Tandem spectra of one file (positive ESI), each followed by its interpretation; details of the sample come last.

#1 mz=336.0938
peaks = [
    (127.0379,32,"C6H7O3+"),
    (190.9991,100,"C6H7O5S+"),
    (209.0096,40,"C6H9O6S+"),
    (226.0361,6,"C6H12NO6S+"),
    (227.0198,5,"C6H11O7S+"),
    (265.0353,26,"C9H13O7S+"),
    (278.0904,9),
    (319.0667,11,"C9H19O10S+")
]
Best ion formula, uncertain: C9H22NO10S+. RT 40 s.

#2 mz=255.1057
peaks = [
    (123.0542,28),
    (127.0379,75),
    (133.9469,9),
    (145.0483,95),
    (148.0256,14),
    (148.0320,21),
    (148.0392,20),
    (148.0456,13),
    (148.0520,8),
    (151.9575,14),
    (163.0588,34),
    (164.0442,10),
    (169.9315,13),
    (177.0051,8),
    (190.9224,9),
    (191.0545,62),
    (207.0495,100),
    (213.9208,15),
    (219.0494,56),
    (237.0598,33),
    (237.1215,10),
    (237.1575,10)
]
Likely formula C9H18O8 ([M+H]+, ion C9H19O8+). RT 40 s.

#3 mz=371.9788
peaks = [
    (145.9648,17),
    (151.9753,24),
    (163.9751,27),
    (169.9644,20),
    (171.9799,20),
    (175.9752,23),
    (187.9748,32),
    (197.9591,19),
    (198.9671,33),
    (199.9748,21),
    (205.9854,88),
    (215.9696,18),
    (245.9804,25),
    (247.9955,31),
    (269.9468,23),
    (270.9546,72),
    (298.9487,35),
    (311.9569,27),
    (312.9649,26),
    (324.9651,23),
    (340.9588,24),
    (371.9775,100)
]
Reads as inorganic or metal-containing ion. RT 42 s.

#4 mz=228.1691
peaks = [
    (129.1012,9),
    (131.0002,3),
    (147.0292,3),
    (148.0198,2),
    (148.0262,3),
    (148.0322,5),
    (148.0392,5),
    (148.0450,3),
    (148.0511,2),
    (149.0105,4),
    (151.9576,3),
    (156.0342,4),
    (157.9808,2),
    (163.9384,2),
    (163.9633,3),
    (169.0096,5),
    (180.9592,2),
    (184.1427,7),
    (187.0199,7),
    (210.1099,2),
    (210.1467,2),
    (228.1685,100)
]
Fragments with one fitting formula: 129.1012 C6H13N2O+. Formula: undetermined. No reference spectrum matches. RT 43 s.

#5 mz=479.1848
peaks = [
    (126.0539,22,"C6H8NO2+"),
    (138.0538,100,"C7H8NO2+"),
    (144.0643,18,"C6H10NO3+"),
    (168.0641,43,"C8H10NO3+"),
    (186.0744,53,"C8H12NO4+"),
    (204.0848,98,"C8H14NO5+"),
    (276.1056,7,"C11H18NO7+"),
    (363.0303,36)
]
Likely (NAG)(NAM)-None, CC(=O)NC1C(OC2C(CO)OC(O)C(NC(C)=O)C2OC(C)C(=O)O)OC(CO)C(O)C1O or a close isomer (C19H32N2O13, [M+H-H2O]+). Likely class: Organooxygen compounds. RT 45 s.
Possible structures (probability): 24% (NAG)(NAM)-None, CC(=O)NC1C(OC2C(CO)OC(O)C(NC(C)=O)C2OC(C)C(=O)O)OC(CO)C(O)C1O as [M+H-H2O]+; 7% (NAG)(anNAM)-None, CC(=O)NC1C(OC2C3COC(O3)C(NC(C)=O)C2OC(C)C(=O)O)OC(CO)C(O)C1O as [M+H]+; 7% beta-MurNAc-(1->4)-GlcpNAc, CC(=O)NC1C(O)OC(CO)C(OC2OC(CO)C(O)C(OC(C)C(=O)O)C2NC(C)=O)C1O as [M+H-H2O]+; 3% CC(=O)NC1C(OC(=O)C(C)OC2C(O)C(CO)OC(O)C2NC(C)=O)OC(CO)C(O)C1O as [M+H-H2O]+; 59% not listed

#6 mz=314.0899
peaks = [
    (136.0606,100,"C5H6N5+"),
    (164.0549,6,"C6H6N5O+"),
    (314.0895,10,"C11H16N5O4S+ (precursor)")
]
Tentatively 5'-Deoxy-5'-(methylsulfinyl)adenosine, C[S+]([O-])CC1OC(n2cnc3c(N)ncnc32)C(O)C1O (C11H15N5O4S, [M+H]+). Likely class: 5'-deoxyribonucleosides. RT 47 s.
Possible structures for C11H15N5O4S [M+H]+ (probability): 69% 5'-Deoxy-5'-(methylsulfinyl)adenosine, C[S+]([O-])CC1OC(n2cnc3c(N)ncnc32)C(O)C1O; 31% not listed

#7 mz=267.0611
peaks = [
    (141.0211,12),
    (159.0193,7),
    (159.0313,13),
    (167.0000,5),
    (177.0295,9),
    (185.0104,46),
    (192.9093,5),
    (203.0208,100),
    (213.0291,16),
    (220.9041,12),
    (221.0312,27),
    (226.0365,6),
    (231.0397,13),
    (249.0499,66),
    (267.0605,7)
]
Precursor loses H2O to 249.0499, 2 H2O to 231.0397, 3 H2O to 213.0291. Formula: undetermined. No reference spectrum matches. RT 55 s.

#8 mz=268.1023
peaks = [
    (136.0606,100,"C5H6N5+"),
    (186.0138,5),
    (203.0209,10),
    (204.0246,10),
    (268.1014,5,"C10H14N5O4+ (precursor)")
]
Best ion formula, uncertain: C10H14N5O4+. RT 57 s.
Possible structures for C10H13N5O4 [M+H]+ (probability): 13% 2-(hydroxymethyl)-5-(2-imino-1H-purin-9-yl)oxolane-3,4-diol, N=c1nc2c(c[nH]1)ncn2C1OC(CO)C(O)C1O; 4% Adenosine, Nc1ncnc2c1ncn2C1OC(CO)C(O)C1O; 3% 2-(6-aminopurin-9-yl)oxane-3,4,5-triol, Nc1ncnc2c1ncn2C1OCC(O)C(O)C1O; 80% not listed

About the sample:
Listed for the study as a whole: Synechococcus, environmental samples
Acquired on: Orbitrap Fusion
Preparation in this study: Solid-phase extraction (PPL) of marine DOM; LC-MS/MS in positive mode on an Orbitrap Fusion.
Run details: method: positive mode MS2, Orbitrap Fusion; material: algal extract
Dataset: DOM Interlab-LCMS 2021 - lab20
Accession: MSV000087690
